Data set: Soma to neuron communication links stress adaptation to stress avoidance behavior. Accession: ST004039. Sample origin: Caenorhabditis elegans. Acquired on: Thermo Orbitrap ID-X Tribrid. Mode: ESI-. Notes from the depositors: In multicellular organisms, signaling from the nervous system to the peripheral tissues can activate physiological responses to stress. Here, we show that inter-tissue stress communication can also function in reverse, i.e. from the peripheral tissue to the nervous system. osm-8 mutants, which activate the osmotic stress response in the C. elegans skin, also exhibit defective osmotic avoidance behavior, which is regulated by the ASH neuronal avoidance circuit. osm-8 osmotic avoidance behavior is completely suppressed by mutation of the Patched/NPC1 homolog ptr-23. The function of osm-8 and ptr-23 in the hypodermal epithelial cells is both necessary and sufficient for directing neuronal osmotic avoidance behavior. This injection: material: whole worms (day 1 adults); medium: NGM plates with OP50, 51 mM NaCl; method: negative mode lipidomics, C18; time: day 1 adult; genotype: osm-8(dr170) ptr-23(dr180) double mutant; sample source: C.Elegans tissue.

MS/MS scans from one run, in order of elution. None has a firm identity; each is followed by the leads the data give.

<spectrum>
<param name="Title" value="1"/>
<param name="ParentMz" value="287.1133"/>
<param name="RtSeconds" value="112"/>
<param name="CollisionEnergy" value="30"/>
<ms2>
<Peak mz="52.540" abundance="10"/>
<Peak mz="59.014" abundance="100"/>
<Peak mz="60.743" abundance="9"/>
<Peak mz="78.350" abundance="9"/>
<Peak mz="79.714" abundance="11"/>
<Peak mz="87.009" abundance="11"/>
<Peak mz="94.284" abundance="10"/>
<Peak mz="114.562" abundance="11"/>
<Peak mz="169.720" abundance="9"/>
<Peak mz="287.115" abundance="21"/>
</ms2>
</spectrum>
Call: Fragment formulas: 87.009 C3H3O3-, 59.014 C2H3O2-. Composition C13H19O7-; not identified further. The spectrum may be mixed.

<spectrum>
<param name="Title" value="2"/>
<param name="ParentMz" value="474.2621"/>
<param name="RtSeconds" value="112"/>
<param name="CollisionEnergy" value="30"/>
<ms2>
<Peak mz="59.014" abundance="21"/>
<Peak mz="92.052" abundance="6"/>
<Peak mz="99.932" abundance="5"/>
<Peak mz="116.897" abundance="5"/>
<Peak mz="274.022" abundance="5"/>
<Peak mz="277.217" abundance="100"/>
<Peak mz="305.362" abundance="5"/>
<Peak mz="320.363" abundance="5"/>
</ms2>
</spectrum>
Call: Likely the lipid LPE 18:3 (C23H42NO7P, [M-H]-).

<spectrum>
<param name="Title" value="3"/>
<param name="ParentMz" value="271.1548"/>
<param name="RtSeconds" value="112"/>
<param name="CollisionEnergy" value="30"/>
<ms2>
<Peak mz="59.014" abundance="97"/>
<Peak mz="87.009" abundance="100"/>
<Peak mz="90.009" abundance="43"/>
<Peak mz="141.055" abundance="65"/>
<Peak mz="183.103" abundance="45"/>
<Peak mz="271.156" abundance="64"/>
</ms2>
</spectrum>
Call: Tentative composition C14H23O5-. The spectrum may be mixed.

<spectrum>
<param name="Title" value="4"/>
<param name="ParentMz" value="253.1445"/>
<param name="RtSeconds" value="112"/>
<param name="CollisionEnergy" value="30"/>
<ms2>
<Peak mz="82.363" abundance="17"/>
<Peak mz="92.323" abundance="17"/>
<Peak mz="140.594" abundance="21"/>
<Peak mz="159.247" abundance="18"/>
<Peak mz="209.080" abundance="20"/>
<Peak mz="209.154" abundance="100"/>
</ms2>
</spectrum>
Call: C14H21O4-; most likely C14H22O4 as [M-H]-. No structure assigned. This scan alone may not settle the call. The spectrum may be mixed.
Possible structures for C14H22O4 [M-H]- (probability): C=C1C(=O)OC(CCCCCCCC)C1C(=O)O 0.29 | 4-methyl-2-octyl-5-oxo-2H-furan-3-carboxylic acid, CCCCCCCCC1OC(=O)C(C)=C1C(=O)O 0.04 | none of these 0.67

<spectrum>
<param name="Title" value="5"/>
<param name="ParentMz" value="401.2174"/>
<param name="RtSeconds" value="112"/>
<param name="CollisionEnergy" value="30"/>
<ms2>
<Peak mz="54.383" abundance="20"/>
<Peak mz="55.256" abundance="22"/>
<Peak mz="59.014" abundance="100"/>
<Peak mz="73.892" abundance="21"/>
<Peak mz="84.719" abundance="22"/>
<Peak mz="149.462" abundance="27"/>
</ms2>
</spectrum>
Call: Composition C20H33O8-; not identified further. This scan alone may not settle the call. Some main peaks are unassigned, so the spectrum may be mixed. The spectrum may be mixed.

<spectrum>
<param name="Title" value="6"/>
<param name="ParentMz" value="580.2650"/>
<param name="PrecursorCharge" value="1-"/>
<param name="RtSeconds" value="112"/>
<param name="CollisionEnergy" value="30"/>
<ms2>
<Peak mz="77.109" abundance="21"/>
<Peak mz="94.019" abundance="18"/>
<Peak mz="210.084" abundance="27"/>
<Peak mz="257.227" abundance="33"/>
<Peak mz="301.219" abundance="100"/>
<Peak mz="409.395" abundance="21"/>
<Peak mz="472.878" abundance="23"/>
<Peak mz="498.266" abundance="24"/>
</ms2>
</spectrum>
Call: Tentative formulas, best first: C32H39FN3O4S- 0.22.

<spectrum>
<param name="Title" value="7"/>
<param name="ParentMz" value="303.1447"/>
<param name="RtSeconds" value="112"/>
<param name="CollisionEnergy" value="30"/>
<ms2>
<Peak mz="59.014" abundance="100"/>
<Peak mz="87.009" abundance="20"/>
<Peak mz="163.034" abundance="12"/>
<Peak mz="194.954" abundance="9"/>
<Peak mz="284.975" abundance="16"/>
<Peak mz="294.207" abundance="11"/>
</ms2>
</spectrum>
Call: Tentative composition C14H23O7-. This scan alone may not settle the call. The spectrum may be mixed.

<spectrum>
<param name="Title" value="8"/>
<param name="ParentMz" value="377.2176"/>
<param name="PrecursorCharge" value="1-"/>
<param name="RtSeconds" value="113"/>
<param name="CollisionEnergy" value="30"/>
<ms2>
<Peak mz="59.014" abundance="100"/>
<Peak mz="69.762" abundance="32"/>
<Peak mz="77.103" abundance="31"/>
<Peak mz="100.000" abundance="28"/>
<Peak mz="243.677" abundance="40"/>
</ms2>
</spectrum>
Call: Tentative composition C18H33O8-. Some main peaks are unassigned, so the spectrum may be mixed. The spectrum may be mixed.

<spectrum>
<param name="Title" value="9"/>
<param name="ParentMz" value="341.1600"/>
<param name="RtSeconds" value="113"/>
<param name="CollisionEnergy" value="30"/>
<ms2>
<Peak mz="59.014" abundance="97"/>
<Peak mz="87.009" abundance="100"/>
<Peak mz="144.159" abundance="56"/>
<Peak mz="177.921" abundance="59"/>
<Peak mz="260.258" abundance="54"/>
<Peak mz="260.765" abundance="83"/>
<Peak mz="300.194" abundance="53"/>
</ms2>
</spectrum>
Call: Assigned ions: 87.009 C3H3O3-, 59.014 C2H3O2-. Tentative composition C17H25O7-. The spectrum may be mixed.

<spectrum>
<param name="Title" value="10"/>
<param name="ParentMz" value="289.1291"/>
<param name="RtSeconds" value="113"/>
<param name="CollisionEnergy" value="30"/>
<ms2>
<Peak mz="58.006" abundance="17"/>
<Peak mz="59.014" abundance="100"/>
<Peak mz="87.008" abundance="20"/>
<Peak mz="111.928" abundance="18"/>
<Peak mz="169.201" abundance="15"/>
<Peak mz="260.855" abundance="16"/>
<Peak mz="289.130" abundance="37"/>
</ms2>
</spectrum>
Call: Tentative composition C13H21O7-.

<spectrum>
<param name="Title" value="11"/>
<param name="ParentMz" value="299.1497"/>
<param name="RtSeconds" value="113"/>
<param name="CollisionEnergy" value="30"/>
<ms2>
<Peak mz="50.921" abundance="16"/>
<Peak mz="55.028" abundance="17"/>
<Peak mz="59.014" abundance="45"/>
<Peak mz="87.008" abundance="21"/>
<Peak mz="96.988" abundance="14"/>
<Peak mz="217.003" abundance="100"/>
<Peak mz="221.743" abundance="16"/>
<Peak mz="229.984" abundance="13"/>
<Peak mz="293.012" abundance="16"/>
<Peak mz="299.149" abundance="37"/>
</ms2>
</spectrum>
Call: Composition C15H23O6-; not identified further. Another ion of the same compound would help confirm this. The spectrum may be mixed.

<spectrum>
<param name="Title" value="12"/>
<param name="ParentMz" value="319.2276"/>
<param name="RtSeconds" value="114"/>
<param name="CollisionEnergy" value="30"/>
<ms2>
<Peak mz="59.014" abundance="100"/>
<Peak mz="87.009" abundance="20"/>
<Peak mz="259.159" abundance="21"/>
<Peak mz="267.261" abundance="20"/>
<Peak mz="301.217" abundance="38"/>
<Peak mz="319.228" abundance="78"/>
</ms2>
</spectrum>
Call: C20H31O3-; most likely C20H32O3 as [M-H]-. No structure assigned. The spectrum may be mixed.

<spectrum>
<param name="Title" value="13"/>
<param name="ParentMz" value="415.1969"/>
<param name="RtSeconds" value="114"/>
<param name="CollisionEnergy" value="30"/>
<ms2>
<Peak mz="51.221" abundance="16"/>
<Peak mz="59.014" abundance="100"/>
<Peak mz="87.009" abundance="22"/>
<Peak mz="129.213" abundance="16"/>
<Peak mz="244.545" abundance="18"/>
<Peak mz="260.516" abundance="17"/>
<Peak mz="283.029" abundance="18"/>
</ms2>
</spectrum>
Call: Tentative composition C20H31O9-. The spectrum may be mixed.

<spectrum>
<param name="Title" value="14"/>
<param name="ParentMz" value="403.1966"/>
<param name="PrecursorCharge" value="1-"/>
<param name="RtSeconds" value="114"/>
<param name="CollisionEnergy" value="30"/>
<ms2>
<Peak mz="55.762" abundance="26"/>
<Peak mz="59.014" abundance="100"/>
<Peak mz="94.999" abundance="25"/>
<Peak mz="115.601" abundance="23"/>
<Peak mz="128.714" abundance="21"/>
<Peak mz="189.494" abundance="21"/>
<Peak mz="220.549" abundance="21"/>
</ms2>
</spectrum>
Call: Tentative composition C19H31O9-. This scan alone may not settle the call. The spectrum may be mixed.

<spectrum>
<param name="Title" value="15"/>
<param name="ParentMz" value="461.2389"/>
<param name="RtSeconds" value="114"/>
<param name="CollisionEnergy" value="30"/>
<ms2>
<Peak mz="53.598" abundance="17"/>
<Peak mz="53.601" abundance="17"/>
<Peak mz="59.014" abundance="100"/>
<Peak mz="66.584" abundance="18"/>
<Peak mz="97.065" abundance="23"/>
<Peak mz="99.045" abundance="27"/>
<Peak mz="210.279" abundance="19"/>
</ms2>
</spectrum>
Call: Composition C22H37O10-; not identified further. The spectrum may be mixed.

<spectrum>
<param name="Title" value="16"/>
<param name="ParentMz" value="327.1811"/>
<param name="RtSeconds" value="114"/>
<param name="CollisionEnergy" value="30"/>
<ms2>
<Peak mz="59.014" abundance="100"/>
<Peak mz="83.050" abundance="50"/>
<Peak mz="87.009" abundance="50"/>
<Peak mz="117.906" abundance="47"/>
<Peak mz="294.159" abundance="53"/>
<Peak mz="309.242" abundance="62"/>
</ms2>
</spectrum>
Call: Tentative composition C17H27O6-. This scan alone may not settle the call. The spectrum may be mixed.

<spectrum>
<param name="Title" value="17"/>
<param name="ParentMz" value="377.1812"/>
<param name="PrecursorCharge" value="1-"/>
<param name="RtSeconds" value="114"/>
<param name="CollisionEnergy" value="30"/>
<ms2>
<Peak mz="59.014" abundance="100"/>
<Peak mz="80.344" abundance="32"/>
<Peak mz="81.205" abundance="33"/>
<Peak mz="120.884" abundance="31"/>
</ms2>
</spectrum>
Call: Composition C17H29O9-; not identified further. This scan alone may not settle the call. The spectrum may be mixed.

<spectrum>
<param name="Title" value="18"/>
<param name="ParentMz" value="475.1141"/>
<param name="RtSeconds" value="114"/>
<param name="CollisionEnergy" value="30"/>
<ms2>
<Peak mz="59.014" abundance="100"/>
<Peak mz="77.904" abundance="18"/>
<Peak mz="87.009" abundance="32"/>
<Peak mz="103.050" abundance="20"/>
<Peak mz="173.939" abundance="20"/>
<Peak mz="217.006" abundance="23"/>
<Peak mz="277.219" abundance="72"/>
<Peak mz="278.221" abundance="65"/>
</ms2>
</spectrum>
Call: Unknown. The spectrum may be mixed.

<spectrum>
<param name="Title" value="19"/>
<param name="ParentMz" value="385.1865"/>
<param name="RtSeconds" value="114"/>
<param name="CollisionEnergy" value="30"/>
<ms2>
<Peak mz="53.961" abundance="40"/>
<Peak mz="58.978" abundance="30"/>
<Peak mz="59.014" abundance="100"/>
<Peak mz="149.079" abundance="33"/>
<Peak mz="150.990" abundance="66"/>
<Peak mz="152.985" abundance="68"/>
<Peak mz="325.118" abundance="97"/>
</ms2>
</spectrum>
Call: Tentative composition C19H29O8-. This scan alone may not settle the call. Some main peaks are unassigned, so the spectrum may be mixed. The spectrum may be mixed.

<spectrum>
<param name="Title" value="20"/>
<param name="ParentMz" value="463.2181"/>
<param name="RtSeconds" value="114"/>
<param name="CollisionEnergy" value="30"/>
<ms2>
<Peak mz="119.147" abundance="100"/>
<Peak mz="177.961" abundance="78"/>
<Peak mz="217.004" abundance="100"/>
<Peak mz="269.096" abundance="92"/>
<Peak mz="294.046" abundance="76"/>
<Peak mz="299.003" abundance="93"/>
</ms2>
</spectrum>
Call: Tentative composition C21H35O11-. Another ion of the same compound would help confirm this. Some main peaks are unassigned, so the spectrum may be mixed.

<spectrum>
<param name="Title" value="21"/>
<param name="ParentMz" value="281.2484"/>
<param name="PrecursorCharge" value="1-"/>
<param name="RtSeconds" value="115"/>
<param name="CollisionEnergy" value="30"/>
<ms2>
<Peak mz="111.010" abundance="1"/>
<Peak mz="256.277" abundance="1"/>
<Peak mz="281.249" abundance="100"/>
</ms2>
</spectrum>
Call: Tentative composition C18H33O2-. This scan alone may not settle the call.

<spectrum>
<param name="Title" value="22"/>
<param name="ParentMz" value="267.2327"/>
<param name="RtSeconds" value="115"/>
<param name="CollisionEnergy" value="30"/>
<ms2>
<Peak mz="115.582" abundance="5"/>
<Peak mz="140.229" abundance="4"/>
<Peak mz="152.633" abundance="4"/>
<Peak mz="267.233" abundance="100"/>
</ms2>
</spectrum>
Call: Composition C17H31O2-; not identified further. This scan alone may not settle the call.

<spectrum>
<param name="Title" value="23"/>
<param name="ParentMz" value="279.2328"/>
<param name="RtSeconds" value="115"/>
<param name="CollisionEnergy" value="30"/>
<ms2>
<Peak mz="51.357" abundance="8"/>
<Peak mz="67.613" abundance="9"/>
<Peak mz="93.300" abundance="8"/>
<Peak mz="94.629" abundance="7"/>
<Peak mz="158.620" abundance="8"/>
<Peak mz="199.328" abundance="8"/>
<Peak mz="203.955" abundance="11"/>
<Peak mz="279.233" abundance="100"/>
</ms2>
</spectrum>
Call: Tentative composition C18H31O2-. Another ion of the same compound would help confirm this.

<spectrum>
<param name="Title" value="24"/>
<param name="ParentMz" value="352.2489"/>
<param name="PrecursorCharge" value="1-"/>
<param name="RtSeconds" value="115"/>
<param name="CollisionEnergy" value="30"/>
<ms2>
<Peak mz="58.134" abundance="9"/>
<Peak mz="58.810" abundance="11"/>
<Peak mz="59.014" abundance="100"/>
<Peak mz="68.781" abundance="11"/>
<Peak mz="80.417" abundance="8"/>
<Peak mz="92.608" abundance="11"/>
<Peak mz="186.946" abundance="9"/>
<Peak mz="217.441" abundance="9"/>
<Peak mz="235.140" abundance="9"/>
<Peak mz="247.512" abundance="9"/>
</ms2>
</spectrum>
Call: Composition C20H34NO4-; not identified further.

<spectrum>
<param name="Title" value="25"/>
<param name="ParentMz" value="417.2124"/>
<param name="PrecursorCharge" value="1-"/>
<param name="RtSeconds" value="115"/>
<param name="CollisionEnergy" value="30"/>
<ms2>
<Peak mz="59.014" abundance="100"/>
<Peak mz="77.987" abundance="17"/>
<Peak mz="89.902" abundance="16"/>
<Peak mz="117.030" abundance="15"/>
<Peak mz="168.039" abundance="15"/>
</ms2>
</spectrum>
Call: Tentative composition C20H33O9-. The spectrum may be mixed.
